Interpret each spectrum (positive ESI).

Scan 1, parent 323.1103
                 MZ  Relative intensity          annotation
            69.0334                   6            C4H5O+
            69.0697                   4
            71.0854                   5            C5H11+
            81.0697                  10             C6H9+
            85.0282                  21           C4H5O2+
            89.0383                   5             C7H5+
            91.0540                   5             C7H7+
            95.0854                   4
            97.0284                   7           C5H5O2+
            99.0802                  14           C6H11O+
           117.0332                   6            C8H5O+
           117.0909                  21          C6H13O2+
           119.0491                  15            C8H7O+
           135.0439                  12           C8H7O2+
           135.1169                   5           C10H15+
           145.0285                   7           C9H5O2+
           147.0440                 100           C9H7O2+
           163.0389                  44           C9H7O3+
Assignment: [M+Na]+ of C14H20O7; a weak lead is Salidroside, OCC1OC(OCCc2ccc(O)cc2)C(O)C(O)C1O or something close to it. Another ion of the same compound would help confirm this. (p = 0.53). Elutes at 172 s.

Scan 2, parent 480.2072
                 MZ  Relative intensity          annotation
            69.0331                   4
            71.0490                   7            C4H7O+
            85.0282                  16           C4H5O2+
            97.0281                   3
           103.0541                  18             C8H7+
           105.0333                  30            C7H5O+
           108.0806                  97           C7H10N+
           123.0440                   3
           124.0754                   4
           129.0544                   3
           131.0491                  89            C9H7O+
           136.0757                  13          C8H10NO+
           137.0597                   4           C8H9O2+
           149.0597                 100           C9H9O2+
           152.0705                  77         C8H10NO2+
           170.0812                  16         C8H12NO3+
           314.1242                  76
           332.1344                  44        C14H22NO8+
Assignment: Tentative composition C20H34NO12+. (p = 0.58). Elutes at 174 s.

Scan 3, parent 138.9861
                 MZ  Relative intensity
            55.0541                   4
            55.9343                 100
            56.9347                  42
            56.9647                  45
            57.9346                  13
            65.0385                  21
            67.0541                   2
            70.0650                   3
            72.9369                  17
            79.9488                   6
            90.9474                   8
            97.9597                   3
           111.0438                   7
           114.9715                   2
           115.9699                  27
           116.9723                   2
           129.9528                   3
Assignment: Reads as inorganic or metal-containing ion. (p = 0.80). Elutes at 180 s.

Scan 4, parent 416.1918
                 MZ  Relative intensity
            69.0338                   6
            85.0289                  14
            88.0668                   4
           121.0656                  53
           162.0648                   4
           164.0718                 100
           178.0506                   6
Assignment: By mass alone: 85.0289 C4H5O2+, 69.0338 C4H5O+. No confident formula. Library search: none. Elutes at 185 s.

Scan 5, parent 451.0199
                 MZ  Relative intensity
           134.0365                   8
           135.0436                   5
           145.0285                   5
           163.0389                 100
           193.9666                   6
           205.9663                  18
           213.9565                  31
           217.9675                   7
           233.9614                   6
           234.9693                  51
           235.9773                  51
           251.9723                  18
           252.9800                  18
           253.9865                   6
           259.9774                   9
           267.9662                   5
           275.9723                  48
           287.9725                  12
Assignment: Reads as inorganic or metal-containing ion. (p = 0.80). Elutes at 188 s.

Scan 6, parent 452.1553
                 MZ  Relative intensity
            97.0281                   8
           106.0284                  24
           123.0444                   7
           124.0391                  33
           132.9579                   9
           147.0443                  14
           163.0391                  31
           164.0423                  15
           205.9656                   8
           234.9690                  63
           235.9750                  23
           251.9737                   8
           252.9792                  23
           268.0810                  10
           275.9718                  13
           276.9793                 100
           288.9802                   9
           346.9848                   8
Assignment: By mass alone: 124.0391 C6H6NO2+, 123.0444 C7H7O2+, 97.0281 C5H5O2+. No confident formula. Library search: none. Elutes at 189 s.

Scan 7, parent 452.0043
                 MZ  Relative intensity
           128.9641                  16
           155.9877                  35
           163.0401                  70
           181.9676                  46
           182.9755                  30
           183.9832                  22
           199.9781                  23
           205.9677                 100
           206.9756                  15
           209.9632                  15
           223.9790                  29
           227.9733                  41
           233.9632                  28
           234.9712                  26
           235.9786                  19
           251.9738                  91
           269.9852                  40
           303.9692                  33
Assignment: Reads as inorganic or metal-containing ion. (p = 0.80). Elutes at 193 s.

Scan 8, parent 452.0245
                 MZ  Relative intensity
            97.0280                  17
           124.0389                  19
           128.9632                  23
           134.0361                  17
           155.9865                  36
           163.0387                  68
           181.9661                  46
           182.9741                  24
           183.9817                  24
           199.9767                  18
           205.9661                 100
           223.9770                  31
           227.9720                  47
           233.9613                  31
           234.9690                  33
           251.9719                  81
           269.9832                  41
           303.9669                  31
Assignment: Reads as inorganic or metal-containing ion. (p = 0.80). Elutes at 193 s.

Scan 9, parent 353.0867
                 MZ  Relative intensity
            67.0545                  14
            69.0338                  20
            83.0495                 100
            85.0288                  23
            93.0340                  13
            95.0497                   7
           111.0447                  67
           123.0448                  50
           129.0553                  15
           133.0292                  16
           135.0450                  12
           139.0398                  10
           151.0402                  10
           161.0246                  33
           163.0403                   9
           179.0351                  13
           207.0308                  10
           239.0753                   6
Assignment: By mass alone: 85.0288 C4H5O2+, 83.0495 C5H7O+, 69.0338 C4H5O+, 67.0545 C5H7+. No confident formula. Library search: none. Elutes at 194 s.

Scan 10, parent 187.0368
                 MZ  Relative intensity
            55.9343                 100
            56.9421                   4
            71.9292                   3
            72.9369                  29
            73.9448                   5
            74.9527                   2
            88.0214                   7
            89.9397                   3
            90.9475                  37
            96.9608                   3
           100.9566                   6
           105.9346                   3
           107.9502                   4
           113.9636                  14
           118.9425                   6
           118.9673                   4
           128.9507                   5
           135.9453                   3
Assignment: Reads as inorganic or metal-containing ion. (p = 0.80). Elutes at 201 s.

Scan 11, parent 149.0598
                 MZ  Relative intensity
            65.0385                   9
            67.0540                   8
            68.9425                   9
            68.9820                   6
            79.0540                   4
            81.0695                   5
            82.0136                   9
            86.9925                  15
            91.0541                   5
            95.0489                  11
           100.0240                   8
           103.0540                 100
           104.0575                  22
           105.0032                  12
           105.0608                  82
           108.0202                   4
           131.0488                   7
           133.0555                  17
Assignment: Ion C9H9O2+, likely [M+H]+ of C9H8O2; structure open. Much of the strong signal is not assigned to this ion. Elutes at 201 s.

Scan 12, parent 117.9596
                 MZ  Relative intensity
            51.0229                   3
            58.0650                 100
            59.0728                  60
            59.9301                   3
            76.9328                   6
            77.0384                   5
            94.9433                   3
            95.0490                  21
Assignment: No confident formula. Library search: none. Elutes at 202 s.

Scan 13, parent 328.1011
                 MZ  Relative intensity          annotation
            73.0281                   4           C3H5O2+
           103.0388                   4
           124.0760                   3
           142.0869                   3
           152.0696                   3
           171.0651                   5          C8H11O4+
           181.0499                 100           C9H9O4+
           184.0976                   6
           194.0786                   4
           202.1077                  26         C9H16NO4+
           221.7732                   3
           224.0899                  25       C9H15NNaO4+
Assignment: Tentative composition C12H19NNaO8+. Another ion of the same compound would help confirm this. (p = 0.80). Elutes at 203 s.

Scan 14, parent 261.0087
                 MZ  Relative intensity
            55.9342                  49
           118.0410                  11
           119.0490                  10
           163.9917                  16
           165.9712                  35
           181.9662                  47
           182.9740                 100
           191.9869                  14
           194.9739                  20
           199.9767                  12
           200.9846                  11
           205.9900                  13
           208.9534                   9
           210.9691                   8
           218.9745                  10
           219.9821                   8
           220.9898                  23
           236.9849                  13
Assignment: Reads as inorganic or metal-containing ion. (p = 0.80). Elutes at 203 s.

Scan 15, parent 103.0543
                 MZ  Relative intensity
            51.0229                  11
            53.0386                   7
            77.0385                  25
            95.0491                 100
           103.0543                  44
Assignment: Composition C8H7+; not identified further. Much of the strong signal is not assigned to this ion. Elutes at 203 s.

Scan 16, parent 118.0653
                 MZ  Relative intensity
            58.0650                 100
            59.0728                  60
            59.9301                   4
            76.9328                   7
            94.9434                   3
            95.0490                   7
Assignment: Composition C8H8N+; not identified further. Elutes at 205 s.

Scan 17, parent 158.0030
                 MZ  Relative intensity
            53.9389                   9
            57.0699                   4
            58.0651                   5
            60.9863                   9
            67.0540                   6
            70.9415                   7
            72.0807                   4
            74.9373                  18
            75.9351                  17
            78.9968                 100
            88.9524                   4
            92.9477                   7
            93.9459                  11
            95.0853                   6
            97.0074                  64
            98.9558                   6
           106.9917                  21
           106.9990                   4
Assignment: No confident formula. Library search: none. Elutes at 208 s.

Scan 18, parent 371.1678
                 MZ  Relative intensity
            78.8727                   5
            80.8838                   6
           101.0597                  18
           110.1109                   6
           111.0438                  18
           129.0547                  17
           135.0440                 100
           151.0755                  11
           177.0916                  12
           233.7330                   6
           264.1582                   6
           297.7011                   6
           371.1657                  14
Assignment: By mass alone: 151.0755 C9H11O2+, 129.0547 C6H9O3+, 111.0438 C6H7O2+, 101.0597 C5H9O2+. No confident formula. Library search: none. Elutes at 212 s.

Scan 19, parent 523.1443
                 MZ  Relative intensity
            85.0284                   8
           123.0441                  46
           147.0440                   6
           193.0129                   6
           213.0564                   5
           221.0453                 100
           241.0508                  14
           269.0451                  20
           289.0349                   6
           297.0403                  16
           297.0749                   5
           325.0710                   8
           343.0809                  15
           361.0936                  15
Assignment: Ion C24H27O13+, likely [M+H]+ of C24H26O13; structure open. Elutes at 220 s.

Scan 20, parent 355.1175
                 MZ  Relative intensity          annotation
            66.8850                   6
           103.0390                  10           C4H7O3+
           103.0539                   6             C8H7+
           123.0438                   9           C7H7O2+
           131.0488                  16            C9H7O+
           135.0441                 100 C8H7O2+ methylenedioxybenzyl or methoxybenzoyl
           147.0441                   8           C9H7O2+
           149.0598                   8           C9H9O2+
           161.0603                   9          C10H9O2+
           163.0391                  40           C9H7O3+
           173.0595                   8          C11H9O2+
           200.0210                   6
           203.0867                   9
           231.0816                   8
           249.0913                  22         C17H13O2+
           259.0779                   9
           277.0870                  23
           295.0959                   6 C18H15O4+ loss of C2H4O2
Assignment: [M+H]+ of C20H18O6, probably Hinokinin, O=C1OCC(Cc2ccc3c(c2)OCO3)C1Cc1ccc2c(c1)OCO2. Class: Furanoid lignans. (p = 0.71). Elutes at 221 s.
Ranked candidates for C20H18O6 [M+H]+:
- Hinokinin, O=C1OCC(Cc2ccc3c(c2)OCO3)C1Cc1ccc2c(c1)OCO2 0.71
- 4,5-bis(1,3-benzodioxol-5-ylmethyl)oxolan-3-one, O=C1COC(Cc2ccc3c(c2)OCO3)C1Cc1ccc2c(c1)OCO2 0.03
- not listed 0.26

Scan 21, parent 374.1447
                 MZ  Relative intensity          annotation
            80.9521                   3
            85.0283                  12           C4H5O2+
           117.0340                   4
           145.0287                  25           C9H5O2+
           151.9871                   4
           177.0549                 100          C10H9O3+
Assignment: [M+NH4]+ of C16H20O9; a weak lead is COc1cc(C=CC(=O)O)ccc1OC1OC(CO)C(O)C(O)C1O or something close to it. Class: Organooxygen compounds. (p = 0.58). Elutes at 222 s.
Ranked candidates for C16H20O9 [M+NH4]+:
- COc1cc(C=CC(=O)O)ccc1OC1OC(CO)C(O)C(O)C1O 0.58
- Feruloyl Hexoside, COc1cc(C=CC(=O)OC2OC(CO)C(O)C(O)C2O)ccc1O 0.12
- not listed 0.30

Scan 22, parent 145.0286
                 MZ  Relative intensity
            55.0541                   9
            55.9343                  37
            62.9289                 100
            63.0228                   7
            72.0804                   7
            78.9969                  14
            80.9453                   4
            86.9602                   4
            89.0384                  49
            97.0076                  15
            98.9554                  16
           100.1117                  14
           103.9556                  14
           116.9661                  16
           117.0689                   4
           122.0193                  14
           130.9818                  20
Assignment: Tentative composition C9H5O2+. Much of the strong signal is not assigned to this ion. Elutes at 225 s.

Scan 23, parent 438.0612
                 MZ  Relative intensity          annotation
           119.0488                   4
           147.0441                 100
           155.9866                   7
           157.9663                   3
           182.9745                   7
           183.9819                   7
           190.9793                   4
           191.9869                  14
           218.9745                   8
           219.9820                   6
           227.9720                  10       C6H4N3O3P2+
           233.9614                   4
           235.9774                   7
           253.9876                   8       C8H6N3O3P2+
           259.9771                   7
           271.9777                   4
           280.0040                   8      C10H8N3O3P2+
           317.9826                   4
Assignment: Tentative composition C17H18N3O7P2+. (p = 0.60). Elutes at 228 s.

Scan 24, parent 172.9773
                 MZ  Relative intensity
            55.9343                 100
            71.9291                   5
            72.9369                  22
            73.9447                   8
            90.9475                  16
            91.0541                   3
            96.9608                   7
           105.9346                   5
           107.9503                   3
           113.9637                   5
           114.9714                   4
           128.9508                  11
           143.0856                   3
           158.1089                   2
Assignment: Reads as inorganic or metal-containing ion. (p = 0.80). Elutes at 229 s.

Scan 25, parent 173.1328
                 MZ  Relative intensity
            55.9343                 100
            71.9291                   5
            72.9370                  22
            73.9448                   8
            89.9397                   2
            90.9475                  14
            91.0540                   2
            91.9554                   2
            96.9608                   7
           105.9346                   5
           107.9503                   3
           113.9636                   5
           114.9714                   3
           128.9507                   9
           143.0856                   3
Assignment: Reads as inorganic or metal-containing ion. (p = 0.80). Elutes at 229 s.

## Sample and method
Species: Piper
MS platform: Orbitrap ID-X
Preparation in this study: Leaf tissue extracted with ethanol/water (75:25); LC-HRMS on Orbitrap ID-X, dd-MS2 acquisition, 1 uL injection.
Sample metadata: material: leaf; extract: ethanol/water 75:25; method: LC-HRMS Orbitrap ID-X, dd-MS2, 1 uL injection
Data set: Piper Plants LC-HRMS Screening
Tags: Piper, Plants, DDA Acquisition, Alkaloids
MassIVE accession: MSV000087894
